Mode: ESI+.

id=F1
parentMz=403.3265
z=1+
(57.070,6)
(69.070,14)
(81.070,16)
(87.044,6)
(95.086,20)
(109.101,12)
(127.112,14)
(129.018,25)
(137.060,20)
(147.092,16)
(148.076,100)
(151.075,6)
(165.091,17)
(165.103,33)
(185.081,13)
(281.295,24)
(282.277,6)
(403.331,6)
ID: Low-mass fragments fit 147.092 C9H11N2+, 109.101 C8H13+, 95.086 C7H11+, 87.044 C4H7O2+, 81.070 C6H9+, 69.070 C5H9+, 57.070 C4H9+. No formula scored well. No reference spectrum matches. RT 342 s.

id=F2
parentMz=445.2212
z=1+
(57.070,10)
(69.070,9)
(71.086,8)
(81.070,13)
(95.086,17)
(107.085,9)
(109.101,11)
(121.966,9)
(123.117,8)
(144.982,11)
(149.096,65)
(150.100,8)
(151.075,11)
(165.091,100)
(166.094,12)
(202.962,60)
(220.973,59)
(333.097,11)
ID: [M+Na]+ of C20H38O7S; best candidate, uncertain: Docusate, CCCCC(CC)COC(=O)CC(C(=O)OCC(CC)CCCC)S(=O)(=O)O. This ion alone may not settle the call. RT 324 s.
Peak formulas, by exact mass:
- 57.070 C4H9+
- 69.070 C5H9+
- 71.086 C5H11+
- 81.070 C6H9+
- 95.086 C7H11+
- 107.085 C8H11+
- 109.101 C8H13+
- 123.117 C9H15+
- 149.096 C10H13O+
- 151.075 C9H11O2+
- 165.091 C10H13O2+
- 202.962 C4H4NaO6S+
- 220.973 C4H6NaO7S+
- 333.097 C12H22NaO7S+ (loss of C8H16)

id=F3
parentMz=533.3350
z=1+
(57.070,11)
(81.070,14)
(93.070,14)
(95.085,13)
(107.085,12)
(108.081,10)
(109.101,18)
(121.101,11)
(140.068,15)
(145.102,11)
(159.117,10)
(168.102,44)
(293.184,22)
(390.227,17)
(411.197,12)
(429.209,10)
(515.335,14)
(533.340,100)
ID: Low-mass fragments fit 159.117 C12H15+, 145.102 C11H13+, 109.101 C8H13+, 108.081 C7H10N+, 107.085 C8H11+, 95.085 C7H11+, 93.070 C7H9+, 81.070 C6H9+, 57.070 C4H9+. No formula scored well. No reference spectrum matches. RT 280 s.

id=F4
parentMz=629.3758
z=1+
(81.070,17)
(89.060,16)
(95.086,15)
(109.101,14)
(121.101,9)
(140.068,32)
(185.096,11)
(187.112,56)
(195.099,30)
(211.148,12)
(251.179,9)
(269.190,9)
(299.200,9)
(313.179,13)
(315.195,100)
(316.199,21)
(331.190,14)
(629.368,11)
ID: Low-mass fragments fit 109.101 C8H13+, 95.086 C7H11+, 89.060 C4H9O2+, 81.070 C6H9+. No formula scored well. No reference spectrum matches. RT 307 s.

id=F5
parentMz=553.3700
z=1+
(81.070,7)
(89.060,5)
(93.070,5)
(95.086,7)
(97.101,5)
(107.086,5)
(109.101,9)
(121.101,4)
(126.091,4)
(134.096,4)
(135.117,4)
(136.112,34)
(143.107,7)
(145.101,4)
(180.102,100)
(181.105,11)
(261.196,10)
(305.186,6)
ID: Low-mass fragments fit 136.112 C9H14N+, 109.101 C8H13+, 95.086 C7H11+, 89.060 C4H9O2+, 81.070 C6H9+. No formula scored well. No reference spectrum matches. RT 301 s.

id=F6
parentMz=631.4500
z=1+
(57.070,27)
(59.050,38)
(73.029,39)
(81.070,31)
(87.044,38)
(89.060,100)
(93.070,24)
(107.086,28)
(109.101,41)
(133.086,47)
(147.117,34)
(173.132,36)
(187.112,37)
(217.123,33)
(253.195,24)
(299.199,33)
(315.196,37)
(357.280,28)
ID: Ion formula probably C36H64NaO7+. This ion alone may not settle the call. RT 337 s.
Peak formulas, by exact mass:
- 57.070 C4H9+
- 59.050 C3H7O+
- 73.029 C3H5O2+
- 81.070 C6H9+
- 87.044 C4H7O2+
- 93.070 C7H9+
- 107.086 C8H11+
- 109.101 C8H13+
- 147.117 C11H15+
- 173.132 C13H17+
- 187.112 C13H15O+
- 217.123 C14H17O2+
- 253.195 C19H25+
- 315.196 C20H27O3+
- 357.280 C24H37O2+

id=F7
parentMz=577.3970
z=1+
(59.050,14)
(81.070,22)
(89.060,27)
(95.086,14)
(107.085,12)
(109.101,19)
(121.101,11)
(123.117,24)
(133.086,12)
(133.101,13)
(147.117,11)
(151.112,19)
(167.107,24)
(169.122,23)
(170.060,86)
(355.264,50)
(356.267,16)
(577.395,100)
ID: Low-mass fragments fit 147.117 C11H15+, 133.101 C10H13+, 123.117 C9H15+, 109.101 C8H13+, 107.085 C8H11+, 95.086 C7H11+, 89.060 C4H9O2+, 81.070 C6H9+, 59.050 C3H7O+. No formula scored well. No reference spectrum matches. RT 312 s.

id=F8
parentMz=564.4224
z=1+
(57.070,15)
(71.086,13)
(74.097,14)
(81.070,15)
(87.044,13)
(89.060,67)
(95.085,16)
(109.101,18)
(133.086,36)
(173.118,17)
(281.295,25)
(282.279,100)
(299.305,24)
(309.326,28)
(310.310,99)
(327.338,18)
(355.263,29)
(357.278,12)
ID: Low-mass fragments fit 109.101 C8H13+, 95.085 C7H11+, 89.060 C4H9O2+, 87.044 C4H7O2+, 81.070 C6H9+, 74.097 C4H12N+, 71.086 C5H11+, 57.070 C4H9+. Candidate ion formulas, none certain: C28H58N3O8+, score 0.15. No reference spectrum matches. RT 336 s.

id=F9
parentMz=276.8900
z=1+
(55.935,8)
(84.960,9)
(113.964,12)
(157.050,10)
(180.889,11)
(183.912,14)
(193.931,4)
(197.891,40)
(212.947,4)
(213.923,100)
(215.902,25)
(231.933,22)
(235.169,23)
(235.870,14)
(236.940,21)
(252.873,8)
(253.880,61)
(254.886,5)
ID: Reads as inorganic or metal-containing ion. RT 473 s.

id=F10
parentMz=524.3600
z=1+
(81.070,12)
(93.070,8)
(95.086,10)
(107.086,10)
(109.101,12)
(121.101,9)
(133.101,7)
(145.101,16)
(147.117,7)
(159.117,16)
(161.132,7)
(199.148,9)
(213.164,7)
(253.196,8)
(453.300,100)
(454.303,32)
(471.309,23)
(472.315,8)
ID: Ion C29H50NO7+, likely [M+NH4]+ of C29H46O7; structure open. A better scan would help confirm this. RT 272 s.
Peak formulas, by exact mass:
- 81.070 C6H9+
- 93.070 C7H9+
- 95.086 C7H11+
- 107.086 C8H11+
- 109.101 C8H13+
- 133.101 C10H13+
- 145.101 C11H13+
- 147.117 C11H15+
- 159.117 C12H15+
- 161.132 C12H17+
- 199.148 C15H19+
- 213.164 C16H21+
- 253.196 C19H25+
- 453.300 C29H41O4+ (loss of H9NO3)
- 471.309 C29H43O5+ (loss of 2 H2O + NH3)

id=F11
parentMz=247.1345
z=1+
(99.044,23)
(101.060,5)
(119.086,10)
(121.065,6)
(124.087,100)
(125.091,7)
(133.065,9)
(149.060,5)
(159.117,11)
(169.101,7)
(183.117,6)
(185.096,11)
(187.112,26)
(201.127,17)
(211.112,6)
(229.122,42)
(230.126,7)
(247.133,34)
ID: Composition C15H19O3+; not identified further. RT 293 s.
Peak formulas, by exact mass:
- 99.044 C5H7O2+ (loss of C10H12O)
- 101.060 C5H9O2+ (loss of C10H10O)
- 119.086 C9H11+ (loss of C6H8O3)
- 121.065 C8H9O+ (loss of C7H10O2)
- 133.065 C9H9O+ (loss of C6H10O2)
- 149.060 C9H9O2+ (loss of C6H10O)
- 159.117 C12H15+ (loss of C3H4O3)
- 169.101 C13H13+ (loss of C2H6O3)
- 183.117 C14H15+ (loss of CH2O2 + H2O)
- 185.096 C13H13O+ (loss of C2H6O2)
- 187.112 C13H15O+ (loss of C2H4O2)
- 201.127 C14H17O+ (loss of CH2O2)
- 211.112 C15H15O+ (loss of 2 H2O)
- 229.122 C15H17O2+ (loss of H2O)
- 247.133 C15H19O3+ (precursor)

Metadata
Sample origin: Rattus norvegicus
Acquired on: Q Exactive
This injection: material: feces
Project: ONR RatStudy
Tags: Sleep Deprivation
